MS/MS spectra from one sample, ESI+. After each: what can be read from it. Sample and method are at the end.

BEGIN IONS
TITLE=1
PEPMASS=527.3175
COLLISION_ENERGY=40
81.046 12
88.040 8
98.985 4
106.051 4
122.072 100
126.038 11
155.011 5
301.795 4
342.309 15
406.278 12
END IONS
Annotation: Composition C24H49NO9P+; not identified further. The selected precursor is its M+1 isotope peak. The spectrum may be mixed. Eluted at 102 s.

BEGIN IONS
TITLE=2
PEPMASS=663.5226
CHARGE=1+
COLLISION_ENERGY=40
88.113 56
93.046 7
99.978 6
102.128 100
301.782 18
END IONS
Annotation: Low-mass fragments fit 102.128 C6H16N+, 88.113 C5H14N+. No formula scored well. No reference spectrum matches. Eluted at 102 s.

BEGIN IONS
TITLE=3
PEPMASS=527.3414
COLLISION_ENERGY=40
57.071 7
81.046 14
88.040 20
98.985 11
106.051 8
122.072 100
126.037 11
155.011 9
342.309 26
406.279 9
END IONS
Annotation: Tentative composition C30H47N4O2S+. Class: Diazines. The spectrum may be mixed. Eluted at 103 s.
Peak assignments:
- 57.071 C4H9+
- 81.046 C4H5N2+
- 88.040 C3H6NO2+
- 122.072 C6H8N3+
- 126.037 C6H8NS+
Ranked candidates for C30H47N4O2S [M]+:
- CCCCCC=CCC=CCCCCCCCC(=O)OCCc1sc[n+](Cc2cnc(C)nc2N)c1C (in silico): 0.12
- other: 0.88

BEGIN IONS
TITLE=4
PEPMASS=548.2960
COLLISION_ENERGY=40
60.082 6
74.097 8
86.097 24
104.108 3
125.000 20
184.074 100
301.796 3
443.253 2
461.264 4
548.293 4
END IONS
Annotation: Tentative composition C24H48NNaO9P+. Another ion of the same compound would help confirm this. The spectrum may be mixed. Eluted at 103 s.
Peak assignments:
- 60.082 C3H10N+
- 74.097 C4H12N+
- 86.097 C5H12N+
- 548.293 C24H48NNaO9P+ (precursor)

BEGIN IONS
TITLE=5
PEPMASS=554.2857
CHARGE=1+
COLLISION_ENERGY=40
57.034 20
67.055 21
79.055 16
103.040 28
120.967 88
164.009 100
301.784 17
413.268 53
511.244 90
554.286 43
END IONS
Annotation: Likely formula C26H46NO8P ([M+Na]+, ion C26H46NNaO8P+). Eluted at 103 s.
Peak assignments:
- 57.034 C3H5O+
- 67.055 C5H7+
- 79.055 C6H7+
- 103.040 C4H7O3+
- 164.009 C2H8NNaO4P+
- 413.268 C24H38NaO4+
- 554.286 C26H46NNaO8P+ (precursor)

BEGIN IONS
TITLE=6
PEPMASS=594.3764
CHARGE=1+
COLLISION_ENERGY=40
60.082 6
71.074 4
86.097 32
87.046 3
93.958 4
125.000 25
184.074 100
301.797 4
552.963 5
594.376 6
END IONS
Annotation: Probably PC 21:1;O, C29H57NO9P, as [M]+. Eluted at 104 s.
Peak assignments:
- 60.082 C3H10N+
- 86.097 C5H12N+
- 125.000 C2H6O4P+
- 184.074 C5H15NO4P+
- 594.376 C29H57NO9P+ (precursor)

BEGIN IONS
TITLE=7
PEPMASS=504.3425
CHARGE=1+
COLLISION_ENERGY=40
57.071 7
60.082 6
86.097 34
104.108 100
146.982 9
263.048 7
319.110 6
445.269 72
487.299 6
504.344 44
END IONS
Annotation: Tentatively the lipid LPC O-16:0 (C24H52NO6P, [M+Na]+). Eluted at 105 s.
Peak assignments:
- 57.071 C4H9+
- 60.082 C3H10N+
- 86.097 C5H12N+
- 104.108 C5H14NO+
- 504.344 C24H52NNaO6P+ (precursor)

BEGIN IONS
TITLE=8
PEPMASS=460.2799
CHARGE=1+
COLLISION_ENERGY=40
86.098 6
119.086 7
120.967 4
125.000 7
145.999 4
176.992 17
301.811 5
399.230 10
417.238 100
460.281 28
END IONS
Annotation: Composition C21H44NNaO6P+; not identified further. Eluted at 105 s.

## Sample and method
Organism: Homo sapiens; Rickettsia parkeri
Instrument: Thermo Q Exactive HF hybrid Orbitrap
Study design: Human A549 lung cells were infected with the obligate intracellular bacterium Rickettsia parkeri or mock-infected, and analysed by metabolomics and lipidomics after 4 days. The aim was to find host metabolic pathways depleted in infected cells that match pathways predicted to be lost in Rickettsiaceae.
Material: A549 cells
Strain: A549
Time: 4 days
Treatment: Rickettsia parkeri infection
Title: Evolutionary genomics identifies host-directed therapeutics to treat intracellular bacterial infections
